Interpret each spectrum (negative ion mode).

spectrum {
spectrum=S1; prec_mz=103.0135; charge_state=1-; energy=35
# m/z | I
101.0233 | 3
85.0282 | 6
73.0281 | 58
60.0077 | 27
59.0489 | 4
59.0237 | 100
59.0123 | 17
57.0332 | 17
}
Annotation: Neutral losses: CO2 to 59.0237. The spectrum may be mixed. tR 5.0 min.

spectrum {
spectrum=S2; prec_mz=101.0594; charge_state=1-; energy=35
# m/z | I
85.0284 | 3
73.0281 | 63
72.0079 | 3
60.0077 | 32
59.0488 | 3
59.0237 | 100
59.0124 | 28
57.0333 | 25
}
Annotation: Neutral losses: C2H4 to 73.0281. The spectrum may be mixed. tR 5.0 min.

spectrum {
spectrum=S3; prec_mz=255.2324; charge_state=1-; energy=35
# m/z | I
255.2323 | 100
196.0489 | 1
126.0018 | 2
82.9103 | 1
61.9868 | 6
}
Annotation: Composition C16H31O2-; not identified further. tR 5.1 min.

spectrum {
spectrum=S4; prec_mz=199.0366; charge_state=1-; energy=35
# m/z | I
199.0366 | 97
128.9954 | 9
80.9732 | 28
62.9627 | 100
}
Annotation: Best ion formula, uncertain: C5H12O6P-. tR 5.2 min.

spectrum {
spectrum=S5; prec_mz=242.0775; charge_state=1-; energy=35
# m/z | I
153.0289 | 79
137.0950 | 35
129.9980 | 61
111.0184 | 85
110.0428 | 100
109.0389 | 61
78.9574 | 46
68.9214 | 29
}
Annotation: Likely formula C9H13N3O5 ([M-H]-, ion C9H12N3O5-). Some main peaks are unassigned, so the spectrum may be mixed. tR 5.2 min.

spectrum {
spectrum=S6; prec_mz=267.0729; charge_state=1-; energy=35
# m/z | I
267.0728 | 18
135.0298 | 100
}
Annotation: [M-H]- of C10H12N4O5, probably Inosine, O=c1nc[nH]c2c1ncn2C1OC(CO)C(O)C1O. tR 5.2 min.
Fragment ions: 135.0298 C4H7O5- (C6H4N4 lost); 267.0728 C10H11N4O5- precursor
Ranked candidates for C10H12N4O5 [M-H]-: Inosine, O=c1nc[nH]c2c1ncn2C1OC(CO)C(O)C1O (0.74); Allopurinol riboside, OCC1OC(n2ncc3c(O)ncnc32)C(O)C1O (0.06); not listed (0.20)

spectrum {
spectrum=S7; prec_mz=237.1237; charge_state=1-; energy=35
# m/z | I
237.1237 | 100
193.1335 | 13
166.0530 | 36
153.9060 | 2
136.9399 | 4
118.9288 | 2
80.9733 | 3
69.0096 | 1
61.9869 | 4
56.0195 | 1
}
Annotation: Best ion formula, uncertain: C12H17N2O3-. This scan alone may not settle the call. tR 5.3 min.

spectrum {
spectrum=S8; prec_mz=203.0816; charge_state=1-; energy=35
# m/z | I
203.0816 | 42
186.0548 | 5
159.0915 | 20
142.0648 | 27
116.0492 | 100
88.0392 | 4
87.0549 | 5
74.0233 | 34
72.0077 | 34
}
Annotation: Best ion formula, uncertain: C11H11N2O2-. The call may need more than this one scan. tR 5.3 min.

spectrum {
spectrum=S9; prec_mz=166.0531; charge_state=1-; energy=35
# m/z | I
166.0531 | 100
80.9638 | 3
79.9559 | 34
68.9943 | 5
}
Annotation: Likely inorganic or metal-containing ion. This scan alone may not settle the call. tR 5.4 min.

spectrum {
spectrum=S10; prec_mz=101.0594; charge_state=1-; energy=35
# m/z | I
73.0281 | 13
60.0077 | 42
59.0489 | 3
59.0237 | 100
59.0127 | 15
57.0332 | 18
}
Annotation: No annotation. The spectrum may be mixed. tR 5.4 min.

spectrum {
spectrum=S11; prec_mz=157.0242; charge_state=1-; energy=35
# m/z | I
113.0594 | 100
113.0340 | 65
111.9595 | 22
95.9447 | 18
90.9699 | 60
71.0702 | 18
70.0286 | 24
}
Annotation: Best ion formula, uncertain: C5H5N2O4-. This scan alone may not settle the call. The spectrum may be mixed. tR 5.4 min.

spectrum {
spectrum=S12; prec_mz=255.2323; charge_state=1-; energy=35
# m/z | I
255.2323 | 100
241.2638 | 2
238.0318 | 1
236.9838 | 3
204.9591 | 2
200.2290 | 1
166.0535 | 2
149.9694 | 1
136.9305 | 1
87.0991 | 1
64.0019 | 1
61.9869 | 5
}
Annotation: Best ion formula, uncertain: C16H31O2-. tR 5.5 min.

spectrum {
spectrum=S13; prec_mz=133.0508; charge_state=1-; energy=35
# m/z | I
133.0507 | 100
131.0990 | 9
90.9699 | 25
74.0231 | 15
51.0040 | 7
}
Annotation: Best ion formula, uncertain: C5H9O4-. tR 5.5 min.

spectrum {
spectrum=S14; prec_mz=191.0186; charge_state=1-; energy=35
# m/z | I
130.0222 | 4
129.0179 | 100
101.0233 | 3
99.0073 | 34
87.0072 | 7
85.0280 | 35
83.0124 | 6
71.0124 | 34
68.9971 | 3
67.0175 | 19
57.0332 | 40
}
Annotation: Best ion formula, uncertain: C6H7O7-. This scan alone may not settle the call. tR 5.5 min.

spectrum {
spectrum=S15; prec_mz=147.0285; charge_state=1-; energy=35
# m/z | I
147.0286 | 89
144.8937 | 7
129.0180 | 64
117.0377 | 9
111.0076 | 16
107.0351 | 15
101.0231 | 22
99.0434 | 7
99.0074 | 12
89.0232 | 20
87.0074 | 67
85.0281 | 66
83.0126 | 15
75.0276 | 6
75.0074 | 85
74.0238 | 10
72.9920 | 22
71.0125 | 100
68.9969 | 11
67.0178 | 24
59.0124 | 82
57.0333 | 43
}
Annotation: Composition C5H7O5-; not identified further. tR 5.6 min.

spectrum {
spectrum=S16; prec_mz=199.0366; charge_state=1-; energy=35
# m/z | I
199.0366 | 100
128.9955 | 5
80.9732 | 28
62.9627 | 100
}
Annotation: Best ion formula, uncertain: C5H12O6P-. tR 5.6 min.

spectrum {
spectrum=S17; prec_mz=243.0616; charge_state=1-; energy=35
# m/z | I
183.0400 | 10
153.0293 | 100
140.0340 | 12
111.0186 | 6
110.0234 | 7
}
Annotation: Composition C9H11N2O6-; not identified further. tR 5.6 min.

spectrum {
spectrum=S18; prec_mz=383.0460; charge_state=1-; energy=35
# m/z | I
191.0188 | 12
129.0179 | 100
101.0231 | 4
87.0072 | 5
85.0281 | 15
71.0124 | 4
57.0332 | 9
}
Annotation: Composition C12H15O14-; not identified further. Another ion of the same compound would help confirm this. tR 5.6 min.

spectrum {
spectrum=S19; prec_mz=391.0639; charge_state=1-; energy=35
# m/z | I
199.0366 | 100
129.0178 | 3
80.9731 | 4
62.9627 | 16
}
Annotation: Ranked ion formulas (unconfirmed): C12H16N4O9P- 0.13. tR 5.7 min.

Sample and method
Source: Mus musculus
Instrument: Thermo Q Exactive Orbitrap
Treatment: 13C-glucose infusion of dam for 3 hours
Health: diabetic pregnancy (hyperglycemic)
Genotype: Akita diabetic dam
Material: fetal brain
Time: embryonic day 18
Study: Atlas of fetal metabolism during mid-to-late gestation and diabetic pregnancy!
